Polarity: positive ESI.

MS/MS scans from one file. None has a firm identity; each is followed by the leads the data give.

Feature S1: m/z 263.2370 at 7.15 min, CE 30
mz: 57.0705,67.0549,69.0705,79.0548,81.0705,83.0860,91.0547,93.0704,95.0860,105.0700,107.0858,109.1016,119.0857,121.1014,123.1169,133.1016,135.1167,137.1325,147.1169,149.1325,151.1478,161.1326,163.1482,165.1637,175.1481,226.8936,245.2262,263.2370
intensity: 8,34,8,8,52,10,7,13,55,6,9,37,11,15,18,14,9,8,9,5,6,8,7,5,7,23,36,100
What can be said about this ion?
Ion formula C18H31O+; adduct and structure open. Class: Fatty Acyls.
Fragment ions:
263.2370 C18H31O+ precursor
245.2262 C18H29+ (loss of H2O)
175.1481 C13H19+ (loss of C5H12O)
165.1637 C12H21+ (loss of C6H10O)
163.1482 C12H19+
161.1326 C12H17+
151.1478 C11H19+
149.1325 C11H17+
147.1169 C11H15+
137.1325 C10H17+
135.1167 C10H15+
133.1016 C10H13+
123.1169 C9H15+
121.1014 C9H13+
119.0857 C9H11+
109.1016 C8H13+
107.0858 C8H11+
105.0700 C8H9+
95.0860 C7H11+
93.0704 C7H9+
91.0547 C7H7+
83.0860 C6H11+
81.0705 C6H9+
79.0548 C6H7+
69.0705 C5H9+
67.0549 C5H7+
57.0705 C4H9+

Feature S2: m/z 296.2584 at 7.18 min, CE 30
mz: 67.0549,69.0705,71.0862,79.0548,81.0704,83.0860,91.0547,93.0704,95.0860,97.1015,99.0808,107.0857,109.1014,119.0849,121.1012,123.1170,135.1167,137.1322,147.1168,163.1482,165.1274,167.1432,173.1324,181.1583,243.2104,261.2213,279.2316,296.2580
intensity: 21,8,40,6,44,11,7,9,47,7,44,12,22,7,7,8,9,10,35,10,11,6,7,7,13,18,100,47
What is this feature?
Ion formula C18H34NO2+; adduct and structure open.
Fragment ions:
296.2580 C18H34NO2+ precursor
261.2213 C18H29O+ (loss of H2O + NH3)
181.1583 C12H21O+
167.1432 C11H19O+
165.1274 C11H17O+
163.1482 C12H19+
147.1168 C11H15+
137.1322 C10H17+
135.1167 C10H15+
123.1170 C9H15+
121.1012 C9H13+
119.0849 C9H11+
109.1014 C8H13+
107.0857 C8H11+
99.0808 C6H11O+
97.1015 C7H13+
95.0860 C7H11+
93.0704 C7H9+
91.0547 C7H7+
83.0860 C6H11+
81.0704 C6H9+
79.0548 C6H7+
71.0862 C5H11+
69.0705 C5H9+
67.0549 C5H7+

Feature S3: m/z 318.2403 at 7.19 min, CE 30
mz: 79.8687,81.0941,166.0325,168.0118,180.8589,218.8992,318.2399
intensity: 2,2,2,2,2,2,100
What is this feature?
Ion formula C18H33NNaO2+; adduct and structure open. Another ion of the same compound would help confirm this.

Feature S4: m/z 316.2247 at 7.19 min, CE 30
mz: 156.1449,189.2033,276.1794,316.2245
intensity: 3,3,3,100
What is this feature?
Ion formula C18H31NNaO2+; adduct and structure open. Another ion of the same compound would help confirm this.

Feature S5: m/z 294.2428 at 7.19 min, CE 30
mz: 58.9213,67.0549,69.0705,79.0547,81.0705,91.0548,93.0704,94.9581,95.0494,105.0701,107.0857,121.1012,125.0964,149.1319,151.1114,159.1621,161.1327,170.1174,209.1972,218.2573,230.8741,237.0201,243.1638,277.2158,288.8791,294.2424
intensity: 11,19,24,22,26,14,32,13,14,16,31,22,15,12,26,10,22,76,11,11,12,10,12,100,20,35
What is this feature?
Ion formula C18H32NO2+; adduct and structure open.
Fragment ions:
294.2424 C18H32NO2+ precursor
170.1174 C9H16NO2+
161.1327 C12H17+
151.1114 C10H15O+
125.0964 C8H13O+
121.1012 C9H13+
107.0857 C8H11+
105.0701 C8H9+
95.0494 C6H7O+
93.0704 C7H9+
91.0548 C7H7+
81.0705 C6H9+
79.0547 C6H7+
69.0705 C5H9+
67.0549 C5H7+

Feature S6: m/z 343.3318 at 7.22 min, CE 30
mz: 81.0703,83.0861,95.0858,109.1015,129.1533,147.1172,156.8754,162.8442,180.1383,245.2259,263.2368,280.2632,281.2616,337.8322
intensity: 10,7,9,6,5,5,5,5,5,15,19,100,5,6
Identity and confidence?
Fragments with one fitting formula: 109.1015 C8H13+, 95.0858 C7H11+, 83.0861 C6H11+, 81.0703 C6H9+.

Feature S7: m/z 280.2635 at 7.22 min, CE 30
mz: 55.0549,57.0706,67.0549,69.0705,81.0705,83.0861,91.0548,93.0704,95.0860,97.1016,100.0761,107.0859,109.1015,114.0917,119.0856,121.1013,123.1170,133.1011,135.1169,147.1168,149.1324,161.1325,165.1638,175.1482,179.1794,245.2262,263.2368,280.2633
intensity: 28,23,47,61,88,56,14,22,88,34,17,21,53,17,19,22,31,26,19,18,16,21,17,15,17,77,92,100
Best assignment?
A weak lead: FA 18:2 amide, C18H33NO, [M+H]+.
Fragment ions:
280.2633 C18H34NO+ precursor
263.2368 C18H31O+ (loss of NH3)
245.2262 C18H29+ (loss of H2O + NH3)
179.1794 C13H23+
165.1638 C12H21+
149.1324 C11H17+
147.1168 C11H15+
135.1169 C10H15+
133.1011 C10H13+
123.1170 C9H15+
121.1013 C9H13+
119.0856 C9H11+
114.0917 C6H12NO+
109.1015 C8H13+
107.0859 C8H11+
100.0761 C5H10NO+
97.1016 C7H13+
95.0860 C7H11+
93.0704 C7H9+
91.0548 C7H7+
83.0861 C6H11+
81.0705 C6H9+
69.0705 C5H9+
67.0549 C5H7+
57.0706 C4H9+
55.0549 C4H7+

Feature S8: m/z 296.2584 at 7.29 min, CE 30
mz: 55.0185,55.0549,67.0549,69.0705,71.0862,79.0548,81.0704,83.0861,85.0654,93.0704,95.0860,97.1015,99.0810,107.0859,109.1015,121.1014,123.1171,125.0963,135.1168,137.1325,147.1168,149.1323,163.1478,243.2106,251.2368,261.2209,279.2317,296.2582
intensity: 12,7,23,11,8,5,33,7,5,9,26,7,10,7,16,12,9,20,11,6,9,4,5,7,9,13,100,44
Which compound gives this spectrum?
Ion formula C18H34NO2+; adduct and structure open.
Fragment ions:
296.2582 C18H34NO2+ precursor
251.2368 C17H31O+ (loss of CH3NO)
243.2106 C18H27+ (loss of 2 H2O + NH3)
163.1478 C12H19+
149.1323 C11H17+
147.1168 C11H15+
137.1325 C10H17+
135.1168 C10H15+
125.0963 C8H13O+
123.1171 C9H15+
121.1014 C9H13+
109.1015 C8H13+
107.0859 C8H11+
99.0810 C6H11O+
97.1015 C7H13+
95.0860 C7H11+
93.0704 C7H9+
85.0654 C5H9O+
83.0861 C6H11+
81.0704 C6H9+
79.0548 C6H7+
71.0862 C5H11+
69.0705 C5H9+
67.0549 C5H7+
55.0549 C4H7+
55.0185 C3H3O+

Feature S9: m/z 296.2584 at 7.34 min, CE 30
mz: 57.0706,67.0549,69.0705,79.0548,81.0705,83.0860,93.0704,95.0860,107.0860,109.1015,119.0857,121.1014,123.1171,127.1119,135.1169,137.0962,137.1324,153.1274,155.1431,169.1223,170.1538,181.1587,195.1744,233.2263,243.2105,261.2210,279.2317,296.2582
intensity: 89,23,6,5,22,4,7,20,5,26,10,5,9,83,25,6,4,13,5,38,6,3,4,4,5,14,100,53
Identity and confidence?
Ion formula C18H34NO2+; adduct and structure open.
Fragment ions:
296.2582 C18H34NO2+ precursor
243.2105 C18H27+ (loss of 2 H2O + NH3)
170.1538 C10H20NO+
169.1223 C10H17O2+
155.1431 C10H19O+
153.1274 C10H17O+
137.0962 C9H13O+
135.1169 C10H15+
127.1119 C8H15O+
123.1171 C9H15+
121.1014 C9H13+
119.0857 C9H11+
109.1015 C8H13+
107.0860 C8H11+
95.0860 C7H11+
93.0704 C7H9+
83.0860 C6H11+
81.0705 C6H9+
79.0548 C6H7+
69.0705 C5H9+
67.0549 C5H7+
57.0706 C4H9+

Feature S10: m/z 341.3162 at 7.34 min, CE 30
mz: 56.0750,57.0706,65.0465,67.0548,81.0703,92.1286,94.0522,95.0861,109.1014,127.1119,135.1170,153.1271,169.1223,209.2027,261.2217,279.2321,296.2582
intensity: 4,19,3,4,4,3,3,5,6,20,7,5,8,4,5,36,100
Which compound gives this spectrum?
Ion formula probably C20H41N2O2+.

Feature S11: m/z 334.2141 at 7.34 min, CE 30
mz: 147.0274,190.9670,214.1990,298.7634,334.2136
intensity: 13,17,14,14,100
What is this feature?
Ion formula C18H33KNO2+; adduct and structure open. Another ion of the same compound would help confirm this.

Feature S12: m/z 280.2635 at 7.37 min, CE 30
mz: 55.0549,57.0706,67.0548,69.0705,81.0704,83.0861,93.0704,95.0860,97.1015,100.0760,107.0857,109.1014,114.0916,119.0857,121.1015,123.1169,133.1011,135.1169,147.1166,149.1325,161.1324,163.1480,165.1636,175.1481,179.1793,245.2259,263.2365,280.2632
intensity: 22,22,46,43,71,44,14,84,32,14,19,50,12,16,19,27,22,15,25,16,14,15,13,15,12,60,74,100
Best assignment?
A weak lead: FA 18:2 amide, C18H33NO, [M+H]+.
Fragment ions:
280.2632 C18H34NO+ precursor
179.1793 C13H23+
165.1636 C12H21+
163.1480 C12H19+
149.1325 C11H17+
147.1166 C11H15+
135.1169 C10H15+
133.1011 C10H13+
123.1169 C9H15+
121.1015 C9H13+
119.0857 C9H11+
114.0916 C6H12NO+
109.1014 C8H13+
107.0857 C8H11+
100.0760 C5H10NO+
97.1015 C7H13+
95.0860 C7H11+
93.0704 C7H9+
83.0861 C6H11+
81.0704 C6H9+
69.0705 C5H9+
67.0548 C5H7+
57.0706 C4H9+
55.0549 C4H7+

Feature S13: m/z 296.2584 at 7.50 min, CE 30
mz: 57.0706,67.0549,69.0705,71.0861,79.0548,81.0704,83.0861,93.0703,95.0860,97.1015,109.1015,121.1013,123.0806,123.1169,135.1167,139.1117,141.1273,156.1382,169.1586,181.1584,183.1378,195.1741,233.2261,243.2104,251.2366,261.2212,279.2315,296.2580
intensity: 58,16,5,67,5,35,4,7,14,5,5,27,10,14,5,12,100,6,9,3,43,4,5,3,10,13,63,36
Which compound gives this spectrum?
C18H34NO2+; most likely C18H30O2 as [M+NH4]+. No structure assigned.
Fragment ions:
296.2580 C18H34NO2+ precursor
261.2212 C18H29O+ (loss of H2O + NH3)
195.1741 C13H23O+
183.1378 C11H19O2+
169.1586 C11H21O+
156.1382 C9H18NO+
141.1273 C9H17O+
139.1117 C9H15O+
135.1167 C10H15+
123.1169 C9H15+
123.0806 C8H11O+
121.1013 C9H13+
109.1015 C8H13+
97.1015 C7H13+
95.0860 C7H11+
93.0703 C7H9+
83.0861 C6H11+
81.0704 C6H9+
79.0548 C6H7+
71.0861 C5H11+
69.0705 C5H9+
67.0549 C5H7+
57.0706 C4H9+

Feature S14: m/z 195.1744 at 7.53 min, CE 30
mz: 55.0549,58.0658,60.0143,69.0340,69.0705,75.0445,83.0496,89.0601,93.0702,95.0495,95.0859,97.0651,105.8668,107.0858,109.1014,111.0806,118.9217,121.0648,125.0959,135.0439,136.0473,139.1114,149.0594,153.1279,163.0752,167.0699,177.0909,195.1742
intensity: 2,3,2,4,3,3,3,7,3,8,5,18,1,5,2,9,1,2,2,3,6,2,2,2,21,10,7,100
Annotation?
C13H23O+; most likely C13H22O as [M+H]+. No structure assigned.

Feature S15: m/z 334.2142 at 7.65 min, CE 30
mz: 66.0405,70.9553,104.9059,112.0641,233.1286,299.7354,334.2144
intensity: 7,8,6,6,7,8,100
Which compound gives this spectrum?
Ion formula C18H33KNO2+; adduct and structure open. Another ion of the same compound would help confirm this.
